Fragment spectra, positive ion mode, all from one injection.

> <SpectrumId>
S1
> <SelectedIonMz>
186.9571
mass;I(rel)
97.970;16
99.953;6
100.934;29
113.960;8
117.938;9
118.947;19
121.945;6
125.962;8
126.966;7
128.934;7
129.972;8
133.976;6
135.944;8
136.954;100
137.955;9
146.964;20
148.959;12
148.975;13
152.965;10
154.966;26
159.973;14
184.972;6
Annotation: Reads as inorganic or metal-containing ion. Confidence 0.80. Observed at 61 s.

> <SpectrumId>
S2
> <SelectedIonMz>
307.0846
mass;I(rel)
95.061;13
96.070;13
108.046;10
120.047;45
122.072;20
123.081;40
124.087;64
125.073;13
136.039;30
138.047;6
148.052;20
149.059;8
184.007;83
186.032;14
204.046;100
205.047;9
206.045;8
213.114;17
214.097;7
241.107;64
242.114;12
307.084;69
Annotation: [M+H]+ of C13H14N4O3S, probably Cc1cc(C)nc(NS(=O)(=O)c2ccc(NC=O)cc2)n1. Class: Benzene and substituted derivatives. Confidence 0.72. Observed at 153 s.
Chance of each structure for C13H14N4O3S [M+H]+: Cc1cc(C)nc(NS(=O)(=O)c2ccc(NC=O)cc2)n1 (72%); other (28%)
Annotated peaks: 307.084 = C13H15N4O3S+ precursor; 241.107 = C13H13N4O+ loss of H2O2S; 214.097 = C12H12N3O+ loss of CH3NO2S; 213.114 = C12H13N4+ loss of CH2O3S; 204.046 = C6H10N3O3S+ loss of C7H5N; 184.007 = C7H6NO3S+ from *S(=O)(=O)c1ccc(NC=O)cc1; 136.039 = C7H6NO2+ loss of C6H9N3OS; 124.087 = C6H10N3+ from *Nc1nc(C)cc(C)n1; 123.081 = C8H11O+ loss of C5H4N4O2S; 122.072 = C6H8N3+ from *Nc1nc(C)cc(C)n1; 120.047 = C4H10NOS+ loss of C9H5N3O2; 108.046 = C6H6NO+ loss of C7H9N3O2S; 95.061 = C5H7N2+

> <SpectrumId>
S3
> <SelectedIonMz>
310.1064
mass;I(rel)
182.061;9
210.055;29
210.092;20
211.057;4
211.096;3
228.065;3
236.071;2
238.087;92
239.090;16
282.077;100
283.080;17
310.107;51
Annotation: Tentative composition C18H16NO4+. Confidence 0.58. Observed at 165 s.
Annotated peaks: 310.107 = C18H16NO4+ precursor; 282.077 = C16H12NO4+ loss of C2H4; 238.087 = C15H12NO2+ loss of C3H4O2; 210.092 = C14H12NO+ loss of C4H4O3; 210.055 = C13H8NO2+ loss of C5H8O2; 182.061 = C12H8NO+ loss of C6H8O3

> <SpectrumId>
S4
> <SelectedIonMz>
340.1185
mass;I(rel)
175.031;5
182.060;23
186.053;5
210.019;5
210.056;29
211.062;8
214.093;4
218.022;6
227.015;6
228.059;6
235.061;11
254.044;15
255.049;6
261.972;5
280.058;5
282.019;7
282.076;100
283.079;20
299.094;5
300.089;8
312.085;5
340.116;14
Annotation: Tentative composition C19H18NO5+. Confidence 0.73. Observed at 187 s.
Annotated peaks: 340.116 = C19H18NO5+ precursor; 312.085 = C17H14NO5+ loss of C2H4; 300.089 = C16H14NO5+ loss of C3H4; 299.094 = C17H15O5+ loss of C2H3N; 282.076 = C16H12NO4+ loss of C3H6O; 254.044 = C14H8NO4+ loss of C5H10O; 235.061 = C12H11O5+ loss of C7H7N; 210.056 = C13H8NO2+ loss of C6H10O3; 182.060 = C12H8NO+ loss of C7H10O4

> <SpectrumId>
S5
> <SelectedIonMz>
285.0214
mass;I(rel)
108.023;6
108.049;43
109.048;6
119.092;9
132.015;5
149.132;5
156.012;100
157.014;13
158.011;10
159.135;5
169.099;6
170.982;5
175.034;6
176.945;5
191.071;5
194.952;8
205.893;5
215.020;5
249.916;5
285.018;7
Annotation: No confident formula. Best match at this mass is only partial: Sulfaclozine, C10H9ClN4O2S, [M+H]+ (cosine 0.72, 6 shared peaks). Observed at 188 s.

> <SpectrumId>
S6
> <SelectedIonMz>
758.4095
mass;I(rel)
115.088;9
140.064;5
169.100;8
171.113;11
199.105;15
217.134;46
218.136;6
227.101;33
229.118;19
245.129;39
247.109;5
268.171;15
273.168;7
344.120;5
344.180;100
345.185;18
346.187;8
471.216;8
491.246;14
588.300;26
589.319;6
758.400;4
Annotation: Ion C37H56N7O10+, likely [M+H]+ of C37H55N7O10; structure open. Confidence 0.84. Observed at 207 s.
Chance of each structure for C37H55N7O10 [M+H]+: CC(NC(=O)C(N)C(C)C)C(=O)N1CCCC1C(=O)NC(Cc1ccccc1)C(=O)N1CCCC1C(=O)NC(CCC(=O)O)C(=O)NC(C(=O)O)C(C)C (in silico) (22%); other (78%)
Annotated peaks: 471.216 = C25H31N2O7+; 247.109 = C13H15N2O3+; 245.129 = C14H17N2O2+; 217.134 = C13H17N2O+; 199.105 = C4H15N4O5+; 171.113 = C8H15N2O2+; 115.088 = C5H11N2O+

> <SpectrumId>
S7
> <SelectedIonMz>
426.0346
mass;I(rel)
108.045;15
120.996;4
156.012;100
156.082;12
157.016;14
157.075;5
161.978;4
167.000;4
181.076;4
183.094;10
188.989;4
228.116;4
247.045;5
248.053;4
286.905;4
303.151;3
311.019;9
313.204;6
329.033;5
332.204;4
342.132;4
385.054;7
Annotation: Ion C15H16N5O4S3+, likely [M+H]+ of C15H15N5O4S3; structure open. Confidence 0.81. Observed at 224 s.
Chance of each structure for C15H15N5O4S3 [M+H]+: Cc1nnc(NS(=O)(=O)c2ccc(NS(=O)(=O)c3ccc(N)cc3)cc2)s1 (in silico) (23%); other (77%)
Annotated peaks: 188.989 = C4H5N4OS2+; 156.082 = C11H10N+; 156.012 = C6H6NO2S+; 120.996 = C3H5O3S+; 108.045 = C6H6NO+

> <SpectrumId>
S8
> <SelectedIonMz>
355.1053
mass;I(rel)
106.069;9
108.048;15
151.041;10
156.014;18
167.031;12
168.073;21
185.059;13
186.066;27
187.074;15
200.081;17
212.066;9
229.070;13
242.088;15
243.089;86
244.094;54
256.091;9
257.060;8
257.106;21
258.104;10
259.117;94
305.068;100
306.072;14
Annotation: Ion C14H19N4O5S+, likely [M+H]+ of C14H18N4O5S; structure open. Confidence 0.92. Observed at 246 s.
Annotated peaks: 257.060 = C10H13N2O4S+ loss of C4H6N2O; 256.091 = C10H14N3O5+ loss of C4H5NS; 244.094 = C9H14N3O5+ loss of C5H5NS; 243.089 = C12H11N4O2+ loss of C2H8O3S; 212.066 = C8H10N3O4+ loss of C6H9NOS; 200.081 = C11H10N3O+ loss of C3H9NO4S; 186.066 = C10H8N3O+ loss of C4H11NO4S; 108.048 = C3H10NOS+; 106.069 = C4H12NS+

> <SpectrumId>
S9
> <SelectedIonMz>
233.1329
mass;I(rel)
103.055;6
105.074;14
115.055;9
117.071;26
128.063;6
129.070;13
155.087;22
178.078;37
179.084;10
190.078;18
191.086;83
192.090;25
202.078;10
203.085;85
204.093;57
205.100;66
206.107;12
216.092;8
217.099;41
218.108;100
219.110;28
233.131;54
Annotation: Mass differences fit C3H6 to 191.086, C6H6 to 155.087. Tentative formulas, best first: C18H17+ (75% of fragment height). If C18H17+: peaks explained: 205.100 C16H13+, 203.085 C16H11+, 191.086 C15H11+, 155.087 C12H11+, 129.070 C10H9+, 117.071 C9H9+, 115.055 C9H7+, 103.055 C8H7+. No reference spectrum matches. Observed at 258 s.

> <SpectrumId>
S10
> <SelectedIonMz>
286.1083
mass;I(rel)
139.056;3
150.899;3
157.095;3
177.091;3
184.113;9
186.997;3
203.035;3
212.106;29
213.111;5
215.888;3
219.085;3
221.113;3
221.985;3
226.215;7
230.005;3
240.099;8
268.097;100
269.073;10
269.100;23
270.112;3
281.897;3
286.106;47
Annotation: [M+H]+ of C16H15NO4, probably Coumarin 343, O=C(O)c1cc2cc3c4c(c2oc1=O)CCCN4CCC3. Class: Coumarins and derivatives. A better scan would help confirm this. Confidence 0.78. Observed at 284 s.
Chance of each structure for C16H15NO4 [M+H]+: Coumarin 343, O=C(O)c1cc2cc3c4c(c2oc1=O)CCCN4CCC3 (78%); other (22%)
Annotated peaks: 286.106 = C16H16NO4+ precursor; 268.097 = C16H14NO3+ loss of H2O; 212.106 = C14H14NO+ loss of C2H2O3; 184.113 = C13H14N+ loss of C3H2O4

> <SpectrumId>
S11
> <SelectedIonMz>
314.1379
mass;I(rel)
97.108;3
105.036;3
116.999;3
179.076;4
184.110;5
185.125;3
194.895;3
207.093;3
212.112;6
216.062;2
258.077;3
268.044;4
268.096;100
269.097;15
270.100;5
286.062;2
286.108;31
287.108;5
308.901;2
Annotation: [M+H]+ of C18H19NO4, probably Coumarin 314, CCOC(=O)c1cc2cc3c4c(c2oc1=O)CCCN4CCC3. Class: Coumarins and derivatives. A better scan would help confirm this. Confidence 0.89. Observed at 345 s.
Chance of each structure for C18H19NO4 [M+H]+: Coumarin 314, CCOC(=O)c1cc2cc3c4c(c2oc1=O)CCCN4CCC3 (89%); other (11%)
Annotated peaks: 286.108 = C16H16NO4+ loss of C2H4; 268.096 = C16H14NO3+ loss of C2H6O

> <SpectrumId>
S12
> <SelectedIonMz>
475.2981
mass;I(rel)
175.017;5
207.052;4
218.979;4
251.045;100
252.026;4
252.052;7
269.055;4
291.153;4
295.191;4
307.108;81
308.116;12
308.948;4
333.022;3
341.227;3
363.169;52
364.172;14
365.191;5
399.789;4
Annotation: Ion C28H44O4P+, likely [M+H]+ of C28H43O4P; structure open. Class: Organic phosphoric acids and derivatives. Confidence 0.88. Observed at 430 s.
Chance of each structure for C28H43O4P [M+H]+: bis(2,4-ditert-butylphenyl) hydrogen phosphate, CC(C)(C)c1ccc(OP(=O)(O)Oc2ccc(C(C)(C)C)cc2C(C)(C)C)c(C(C)(C)C)c1 (30%); bis(2,6-ditert-butylphenyl) hydrogen phosphate, CC(C)(C)c1cccc(C(C)(C)C)c1OP(=O)(O)Oc1c(C(C)(C)C)cccc1C(C)(C)C (7%); CC(C)(C)CC(C)(C)c1ccc(OP(=O)(O)Oc2ccc(C(C)(C)CC(C)(C)C)cc2)cc1 (4%); bis(3,5-ditert-butylphenyl) hydrogen phosphate, CC(C)(C)c1cc(OP(=O)(O)Oc2cc(C(C)(C)C)cc(C(C)(C)C)c2)cc(C(C)(C)C)c1 (3%); other (56%)
Annotated peaks: 365.191 = C20H30O4P+ loss of C8H14; 307.108 = C16H20O4P+ loss of C12H24; 251.045 = C12H12O4P+; 175.017 = C6H8O4P+

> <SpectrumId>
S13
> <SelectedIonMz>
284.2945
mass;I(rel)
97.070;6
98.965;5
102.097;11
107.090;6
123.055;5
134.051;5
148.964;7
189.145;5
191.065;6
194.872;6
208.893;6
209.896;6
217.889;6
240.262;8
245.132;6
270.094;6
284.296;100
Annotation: Tentative composition C18H38NO+. Observed at 468 s.

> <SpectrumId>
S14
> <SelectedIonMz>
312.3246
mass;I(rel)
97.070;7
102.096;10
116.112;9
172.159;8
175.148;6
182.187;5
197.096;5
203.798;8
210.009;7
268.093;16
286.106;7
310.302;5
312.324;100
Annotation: Ion formula C20H42NO+; adduct and structure open. A better scan would help confirm this. Observed at 502 s.

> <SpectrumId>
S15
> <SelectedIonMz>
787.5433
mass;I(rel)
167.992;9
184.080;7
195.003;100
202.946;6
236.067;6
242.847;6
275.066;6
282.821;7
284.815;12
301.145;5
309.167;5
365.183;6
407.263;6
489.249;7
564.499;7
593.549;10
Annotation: Ion C41H81NaO10P+, likely [M+Na]+ of C41H81O10P; structure open. A better scan would help confirm this. Confidence 0.73. Observed at 514 s.
Annotated peaks: 301.145 = C18H21O4+; 195.003 = C3H9NaO6P+

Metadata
Mass spectrometer: maXis
Study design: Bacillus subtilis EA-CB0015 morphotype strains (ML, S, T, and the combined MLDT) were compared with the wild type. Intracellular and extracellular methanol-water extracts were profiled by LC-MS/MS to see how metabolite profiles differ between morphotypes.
Run type: pooled QC
Dataset: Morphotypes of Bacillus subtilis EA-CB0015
